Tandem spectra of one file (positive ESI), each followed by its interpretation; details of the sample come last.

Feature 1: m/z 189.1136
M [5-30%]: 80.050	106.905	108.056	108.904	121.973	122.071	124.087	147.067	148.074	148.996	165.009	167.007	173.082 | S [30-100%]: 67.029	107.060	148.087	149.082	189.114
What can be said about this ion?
Tentative composition C10H13N4+. Retention time: 399 s.
Assigned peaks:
  189.114 C10H13N4+ (precursor)
  173.082 C9H9N4+
  149.082 C7H9N4+
  148.087 C8H10N3+
  147.067 C7H7N4+
  124.087 C6H10N3+
  122.071 C6H8N3+
  108.056 C5H6N3+
  107.060 C6H7N2+
  80.050 C5H6N+
  67.029 C3H3N2+

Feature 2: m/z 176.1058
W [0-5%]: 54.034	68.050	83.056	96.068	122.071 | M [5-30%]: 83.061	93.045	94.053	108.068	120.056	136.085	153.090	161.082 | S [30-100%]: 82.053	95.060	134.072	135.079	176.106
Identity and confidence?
Tentative composition C11H14NO+. This spectrum alone may not be enough to confirm it. Retention time: 400 s.

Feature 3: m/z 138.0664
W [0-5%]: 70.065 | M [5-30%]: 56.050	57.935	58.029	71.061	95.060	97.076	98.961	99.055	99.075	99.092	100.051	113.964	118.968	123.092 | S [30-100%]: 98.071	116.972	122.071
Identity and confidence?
Tentative composition C6H8N3O+. This scan alone may not settle the call. Retention time: 402 s.

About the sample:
Sample origin: Mus musculus
MS platform: Q-Exactive
Preparation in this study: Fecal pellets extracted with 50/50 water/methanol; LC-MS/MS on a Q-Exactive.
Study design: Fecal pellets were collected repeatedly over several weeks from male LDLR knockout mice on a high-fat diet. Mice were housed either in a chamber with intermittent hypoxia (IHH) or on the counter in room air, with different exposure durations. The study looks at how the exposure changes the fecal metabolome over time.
Extract: 50/50 water/methanol
Medium: high-fat diet
Latitude and longitude as deposited: 32.84 N, 117.26 W
Material: feces
Cage: 2
Treatment: intermittent hypoxia (IHH)
Dose: 8 weeks
Genotype: LDLR knockout
Time: collection 2
Setting: In chamber
Data set: Mouse Fecal Metabolites
